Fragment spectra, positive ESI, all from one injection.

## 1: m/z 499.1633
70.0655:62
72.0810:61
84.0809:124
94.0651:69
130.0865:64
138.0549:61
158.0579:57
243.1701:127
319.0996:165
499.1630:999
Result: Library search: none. Formula: undetermined. Neutral losses: C6H12O6 to 319.0996. Small ions: 94.0651 C6H8N+, 84.0809 C5H10N+, 72.0810 C4H10N+, 70.0655 C4H8N+. It comes off at 17 s.

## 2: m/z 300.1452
70.0656:372 [C4H8N+]
72.0812:283 [C4H10N+]
84.0810:376 [C5H10N+]
85.0286:524 [C4H5O2+]
121.0650:197 [C8H9O+ (loss of C6H13NO5)]
157.0499:794 [C7H9O4+ (loss of C7H13NO2)]
168.0771:229 [C9H12O3+•]
214.0824:215 [C10H14O5+•]
254.1506:239
300.1459:999 [C14H22NO6+ precursor]
Result: Best ion formula, uncertain: C14H22NO6+. This scan alone may not settle the call. Estimated probability 0.75. It comes off at 26 s.

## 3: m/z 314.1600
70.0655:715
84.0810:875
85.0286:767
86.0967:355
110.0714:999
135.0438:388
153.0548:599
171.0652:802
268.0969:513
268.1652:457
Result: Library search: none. Ranked ion formulas (unconfirmed): C15H24NO6+ 0.56. If C15H24NO6+: assigned ions: 171.0652 C8H11O4+, 153.0548 C8H9O3+, 135.0438 C8H7O2+, 86.0967 C5H12N+, 85.0286 C4H5O2+, 84.0810 C5H10N+, 70.0655 C4H8N+. It comes off at 37 s.

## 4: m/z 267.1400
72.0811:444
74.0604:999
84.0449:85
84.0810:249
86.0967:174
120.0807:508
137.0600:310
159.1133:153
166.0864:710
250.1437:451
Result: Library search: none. Formula: undetermined. It comes off at 69 s.

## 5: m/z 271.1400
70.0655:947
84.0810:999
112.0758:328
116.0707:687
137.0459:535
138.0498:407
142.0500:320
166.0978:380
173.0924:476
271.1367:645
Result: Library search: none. Ranked ion formulas (unconfirmed): C11H19N4O4+ 0.42. Small ions: 142.0500 C6H8NO3+, 116.0707 C5H10NO2+, 84.0810 C5H10N+, 70.0655 C4H8N+. It comes off at 24 s.

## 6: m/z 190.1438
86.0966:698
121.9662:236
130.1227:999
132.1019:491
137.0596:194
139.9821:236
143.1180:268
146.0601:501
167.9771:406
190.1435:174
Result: Ion C9H20NO3+, likely [M+H]+ of C9H19NO3; structure open. It comes off at 44 s.

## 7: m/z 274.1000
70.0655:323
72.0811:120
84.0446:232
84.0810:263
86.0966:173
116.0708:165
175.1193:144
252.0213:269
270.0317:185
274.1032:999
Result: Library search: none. Formula: undetermined. Small ions: 116.0708 C5H10NO2+, 84.0810 C5H10N+, 84.0446 C4H6NO+, 72.0811 C4H10N+, 70.0655 C4H8N+. It comes off at 24 s.

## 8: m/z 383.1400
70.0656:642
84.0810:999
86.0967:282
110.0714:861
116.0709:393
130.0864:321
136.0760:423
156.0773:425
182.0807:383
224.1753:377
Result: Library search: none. Formula: undetermined. Small ions: 116.0709 C5H10NO2+, 86.0967 C5H12N+, 84.0810 C5H10N+, 70.0656 C4H8N+. It comes off at 29 s.

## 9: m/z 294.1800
70.0656:535 [C4H8N+]
74.0604:227 [C3H8NO+]
84.0810:999 [C5H10N+]
86.0966:411 [C5H12N+]
102.0551:224 [C4H8NO2+ (loss of C11H16N2O)]
120.0809:412 [C8H10N+ (loss of C7H14N2O3)]
129.1025:296 [C6H13N2O+ (loss of C9H11NO2)]
130.0864:419 [C6H12NO2+ (loss of C9H12N2O)]
147.1129:247 [C6H15N2O2+ (loss of C9H9NO)]
294.1811:510 [C15H24N3O3+ precursor]
Result: Best ion formula, uncertain: C15H24N3O3+. This scan alone may not settle the call. Estimated probability 0.75. It comes off at 27 s.

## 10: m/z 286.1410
70.0655:999 [C4H8N+]
72.0811:227 [C4H10N+]
84.0810:569 [C5H10N+]
86.0965:237 [C5H12N+]
98.0602:502 [C5H8NO+ (loss of C7H12N2O4)]
116.0704:275 [C5H10NO2+ (loss of C7H10N2O3)]
124.0759:228 [C7H10NO+ (loss of C5H10N2O4)]
152.0709:230 [C8H10NO2+ (loss of C4H10N2O3)]
229.0279:490
269.1133:993 [C12H17N2O5+ (loss of NH3)]
Result: Best ion formula, uncertain: C12H20N3O5+. This spectrum alone may not be enough to confirm it. Estimated probability 0.55. It comes off at 33 s.

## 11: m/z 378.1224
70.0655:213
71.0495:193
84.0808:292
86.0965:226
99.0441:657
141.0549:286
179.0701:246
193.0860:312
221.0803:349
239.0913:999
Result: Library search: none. Formula: undetermined. Small ions: 86.0965 C5H12N+, 84.0808 C5H10N+, 70.0655 C4H8N+. It comes off at 39 s.

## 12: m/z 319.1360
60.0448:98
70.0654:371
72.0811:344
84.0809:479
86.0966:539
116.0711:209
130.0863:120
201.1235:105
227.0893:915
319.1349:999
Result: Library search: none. Formula: undetermined. Small ions: 116.0711 C5H10NO2+, 86.0966 C5H12N+, 84.0809 C5H10N+, 72.0811 C4H10N+, 70.0654 C4H8N+, 60.0448 C2H6NO+. It comes off at 40 s.

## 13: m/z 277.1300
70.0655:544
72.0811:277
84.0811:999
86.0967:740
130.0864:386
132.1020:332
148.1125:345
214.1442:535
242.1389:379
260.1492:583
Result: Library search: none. Formula: undetermined. Small ions: 148.1125 C10H14N+, 86.0967 C5H12N+, 84.0811 C5H10N+, 72.0811 C4H10N+, 70.0655 C4H8N+. It comes off at 36 s.

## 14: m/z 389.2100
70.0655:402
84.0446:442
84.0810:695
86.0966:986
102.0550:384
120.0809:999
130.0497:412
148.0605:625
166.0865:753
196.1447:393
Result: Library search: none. Ranked ion formulas (unconfirmed): C18H33N2O5S+ 0.12. Small ions: 130.0497 C5H8NO3+, 120.0809 C8H10N+, 102.0550 C4H8NO2+, 86.0966 C5H12N+, 84.0810 C5H10N+, 84.0446 C4H6NO+, 70.0655 C4H8N+. It comes off at 30 s.

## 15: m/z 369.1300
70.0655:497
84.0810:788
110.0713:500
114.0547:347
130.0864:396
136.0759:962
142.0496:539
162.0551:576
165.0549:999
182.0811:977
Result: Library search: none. Formula: undetermined. Small ions: 142.0496 C6H8NO3+, 114.0547 C5H8NO2+, 84.0810 C5H10N+, 70.0655 C4H8N+. It comes off at 35 s.

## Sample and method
Species: Mus musculus
Acquired on: Q Exactive
Preparation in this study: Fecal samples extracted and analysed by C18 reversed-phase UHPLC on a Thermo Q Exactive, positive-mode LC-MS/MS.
Material: feces
Treatment: control (no sleep disruption)
Method: C18 RP UHPLC, Q Exactive, positive mode
Strain: C57BL/6N
Medium: regular chow diet
Time: before sleep disruption
Latitude and longitude as deposited: 42.06 N, 87.67 W
Title: ONR MouseStudy
